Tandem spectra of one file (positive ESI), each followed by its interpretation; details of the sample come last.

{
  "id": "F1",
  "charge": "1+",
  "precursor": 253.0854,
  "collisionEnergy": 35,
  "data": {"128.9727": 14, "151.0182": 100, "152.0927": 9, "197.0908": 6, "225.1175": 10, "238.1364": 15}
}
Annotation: Tentative formulas, best first: C16H13O3+ (23% of fragment height). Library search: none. Eluted at 4416 s.

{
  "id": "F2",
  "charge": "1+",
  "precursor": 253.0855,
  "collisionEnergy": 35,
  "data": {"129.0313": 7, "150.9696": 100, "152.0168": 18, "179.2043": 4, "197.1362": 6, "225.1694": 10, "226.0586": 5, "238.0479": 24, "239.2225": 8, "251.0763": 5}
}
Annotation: Tentative formulas, best first: C8H17N2O5S+ (39% of fragment height). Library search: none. Eluted at 4424 s.

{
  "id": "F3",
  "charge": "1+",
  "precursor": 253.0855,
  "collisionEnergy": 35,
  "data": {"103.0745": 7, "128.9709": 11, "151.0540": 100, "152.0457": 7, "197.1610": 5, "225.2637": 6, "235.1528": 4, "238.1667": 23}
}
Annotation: Ion formula probably C16H13O3+. Eluted at 4453 s.
Peak formulas, by exact mass: 151.0540: C12H7+ (C4H6O3 lost)

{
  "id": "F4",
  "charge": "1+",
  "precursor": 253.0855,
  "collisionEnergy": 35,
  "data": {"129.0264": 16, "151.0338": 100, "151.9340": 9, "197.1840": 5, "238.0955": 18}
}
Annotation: Ion formula probably C16H13O3+. A better scan would help confirm this. Much of the strong signal is not assigned to this ion. Eluted at 4460 s.

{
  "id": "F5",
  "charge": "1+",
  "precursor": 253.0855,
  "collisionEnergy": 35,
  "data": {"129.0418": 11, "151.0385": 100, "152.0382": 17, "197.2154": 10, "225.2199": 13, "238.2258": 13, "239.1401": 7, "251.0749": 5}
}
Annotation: Ion formula probably C16H13O3+. A better scan would help confirm this. Eluted at 4461 s.
Peak formulas, by exact mass: 151.0385: C8H7O3+ (C8H6 lost)

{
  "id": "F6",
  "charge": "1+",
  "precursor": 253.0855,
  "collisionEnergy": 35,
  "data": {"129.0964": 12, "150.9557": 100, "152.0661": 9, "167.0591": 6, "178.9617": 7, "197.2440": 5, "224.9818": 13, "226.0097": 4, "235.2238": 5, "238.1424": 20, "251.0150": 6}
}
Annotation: Ion formula probably C16H13O3+. A better scan would help confirm this. Much of the strong signal is not assigned to this ion. Eluted at 4462 s.

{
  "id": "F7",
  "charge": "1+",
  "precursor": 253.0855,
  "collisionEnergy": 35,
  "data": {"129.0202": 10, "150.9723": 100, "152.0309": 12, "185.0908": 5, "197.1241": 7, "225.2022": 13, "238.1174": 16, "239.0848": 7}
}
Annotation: Ion formula probably C16H13O3+. A better scan would help confirm this. Eluted at 4463 s.

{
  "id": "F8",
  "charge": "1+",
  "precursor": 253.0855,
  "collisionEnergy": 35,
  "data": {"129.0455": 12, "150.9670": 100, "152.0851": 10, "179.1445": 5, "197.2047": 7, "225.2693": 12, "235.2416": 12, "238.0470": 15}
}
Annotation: Ion formula probably C16H13O3+. A better scan would help confirm this. Much of the strong signal is not assigned to this ion. Eluted at 4464 s.

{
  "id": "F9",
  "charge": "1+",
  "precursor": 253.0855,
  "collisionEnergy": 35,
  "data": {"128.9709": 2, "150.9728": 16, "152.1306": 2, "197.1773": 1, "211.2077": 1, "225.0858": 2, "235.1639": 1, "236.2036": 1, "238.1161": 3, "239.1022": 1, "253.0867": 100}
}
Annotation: Ion formula probably C16H13O3+. A better scan would help confirm this. Eluted at 4464 s.

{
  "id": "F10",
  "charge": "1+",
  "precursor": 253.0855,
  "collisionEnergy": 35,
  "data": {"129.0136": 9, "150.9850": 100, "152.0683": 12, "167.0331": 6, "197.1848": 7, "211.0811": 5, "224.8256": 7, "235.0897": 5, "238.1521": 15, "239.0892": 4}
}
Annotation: Ion formula probably C16H13O3+. A better scan would help confirm this. Much of the strong signal is not assigned to this ion. Eluted at 4466 s.

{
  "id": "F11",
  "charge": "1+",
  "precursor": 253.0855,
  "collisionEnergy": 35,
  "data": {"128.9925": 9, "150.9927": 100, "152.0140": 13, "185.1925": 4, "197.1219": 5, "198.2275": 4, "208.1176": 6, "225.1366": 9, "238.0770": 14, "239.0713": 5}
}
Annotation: Tentative formulas, best first: C8H17N2O5S+ (46% of fragment height). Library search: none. Eluted at 4467 s.

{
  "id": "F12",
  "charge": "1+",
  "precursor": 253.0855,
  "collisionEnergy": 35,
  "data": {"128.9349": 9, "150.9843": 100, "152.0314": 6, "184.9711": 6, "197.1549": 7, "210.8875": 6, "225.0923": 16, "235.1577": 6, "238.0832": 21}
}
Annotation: Ion formula probably C16H13O3+. A better scan would help confirm this. Much of the strong signal is not assigned to this ion. Eluted at 4468 s.

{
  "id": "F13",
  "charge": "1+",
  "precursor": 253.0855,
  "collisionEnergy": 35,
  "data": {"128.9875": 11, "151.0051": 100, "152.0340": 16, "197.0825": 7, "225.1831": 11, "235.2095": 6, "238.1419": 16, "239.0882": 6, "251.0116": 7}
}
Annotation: Ion formula probably C16H13O3+. A better scan would help confirm this. Eluted at 4469 s.

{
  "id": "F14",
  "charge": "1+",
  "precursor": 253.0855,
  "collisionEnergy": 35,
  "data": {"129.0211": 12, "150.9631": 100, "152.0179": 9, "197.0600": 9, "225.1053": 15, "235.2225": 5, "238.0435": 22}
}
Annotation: Ion formula probably C16H13O3+. A better scan would help confirm this. Much of the strong signal is not assigned to this ion. Eluted at 4469 s.

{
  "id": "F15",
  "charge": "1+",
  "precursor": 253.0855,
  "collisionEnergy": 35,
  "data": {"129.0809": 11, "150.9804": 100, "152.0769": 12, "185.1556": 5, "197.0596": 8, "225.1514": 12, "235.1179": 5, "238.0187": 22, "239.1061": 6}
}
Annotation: Ion formula probably C16H13O3+. A better scan would help confirm this. Eluted at 4470 s.

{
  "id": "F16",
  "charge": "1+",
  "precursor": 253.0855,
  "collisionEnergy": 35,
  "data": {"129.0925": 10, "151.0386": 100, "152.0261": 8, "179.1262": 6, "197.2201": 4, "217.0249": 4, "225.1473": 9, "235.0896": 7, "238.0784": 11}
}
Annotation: Ion formula probably C16H13O3+. Eluted at 4471 s.
Peak formulas, by exact mass: 151.0386: C8H7O3+ (C8H6 lost)

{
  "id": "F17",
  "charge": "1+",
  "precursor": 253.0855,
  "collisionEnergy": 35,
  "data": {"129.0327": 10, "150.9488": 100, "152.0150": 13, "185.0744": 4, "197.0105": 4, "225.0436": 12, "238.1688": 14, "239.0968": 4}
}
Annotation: Ion formula probably C16H13O3+. A better scan would help confirm this. Eluted at 4472 s.

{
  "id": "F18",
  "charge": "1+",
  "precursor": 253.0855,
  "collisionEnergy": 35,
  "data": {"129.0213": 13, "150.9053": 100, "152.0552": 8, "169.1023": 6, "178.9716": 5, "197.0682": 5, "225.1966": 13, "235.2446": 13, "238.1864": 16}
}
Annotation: Ion formula probably C16H13O3+. A better scan would help confirm this. Much of the strong signal is not assigned to this ion. Eluted at 4473 s.

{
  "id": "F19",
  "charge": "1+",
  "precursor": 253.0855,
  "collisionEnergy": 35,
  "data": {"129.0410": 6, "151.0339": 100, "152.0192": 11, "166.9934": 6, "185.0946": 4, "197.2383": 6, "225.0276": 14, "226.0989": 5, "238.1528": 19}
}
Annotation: Ion formula probably C16H13O3+. A better scan would help confirm this. Much of the strong signal is not assigned to this ion. Eluted at 4475 s.

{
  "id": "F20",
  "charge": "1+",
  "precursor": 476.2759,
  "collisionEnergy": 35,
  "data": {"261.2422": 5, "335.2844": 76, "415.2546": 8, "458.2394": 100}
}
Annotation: Tentative formulas, best first: C21H44NNaO7P+ (88% of fragment height). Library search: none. Eluted at 4475 s.

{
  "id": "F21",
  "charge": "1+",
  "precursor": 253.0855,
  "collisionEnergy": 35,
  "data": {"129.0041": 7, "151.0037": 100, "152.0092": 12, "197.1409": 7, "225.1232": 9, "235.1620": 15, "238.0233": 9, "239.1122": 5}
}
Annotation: Ion formula probably C16H13O3+. A better scan would help confirm this. Much of the strong signal is not assigned to this ion. Eluted at 4477 s.

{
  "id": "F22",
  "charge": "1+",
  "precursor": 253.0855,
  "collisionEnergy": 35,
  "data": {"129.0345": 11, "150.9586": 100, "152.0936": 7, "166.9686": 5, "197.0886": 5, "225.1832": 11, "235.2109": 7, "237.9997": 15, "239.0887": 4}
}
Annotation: Ion formula probably C16H13O3+. A better scan would help confirm this. Much of the strong signal is not assigned to this ion. Eluted at 4479 s.

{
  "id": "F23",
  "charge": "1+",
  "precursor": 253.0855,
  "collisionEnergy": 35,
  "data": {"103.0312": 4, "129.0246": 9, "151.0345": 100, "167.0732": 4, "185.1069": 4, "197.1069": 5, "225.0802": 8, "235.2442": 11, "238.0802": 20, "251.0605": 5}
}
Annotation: Ion formula probably C16H13O3+. A better scan would help confirm this. Much of the strong signal is not assigned to this ion. Eluted at 4481 s.

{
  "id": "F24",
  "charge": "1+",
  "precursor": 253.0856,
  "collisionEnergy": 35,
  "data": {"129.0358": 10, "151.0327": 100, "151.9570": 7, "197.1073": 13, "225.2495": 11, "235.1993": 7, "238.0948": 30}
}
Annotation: Ion formula probably C16H13O3+. A better scan would help confirm this. Much of the strong signal is not assigned to this ion. Eluted at 4483 s.

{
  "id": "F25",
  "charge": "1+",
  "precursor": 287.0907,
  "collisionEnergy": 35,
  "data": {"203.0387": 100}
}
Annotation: Ion formula probably C16H15O5+. A better scan would help confirm this. Much of the strong signal is not assigned to this ion. Eluted at 4507 s.

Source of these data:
Listed for the study as a whole: Petroselinum crispum, blank sample
Mass spectrometer: LTQ-FT (Thermo Fisher Scientific)
Sample: tissue: shoot; cultivar: Paramount; organism: Petroselinum crispum
Data set: LC-MS analysis of parsley
Repository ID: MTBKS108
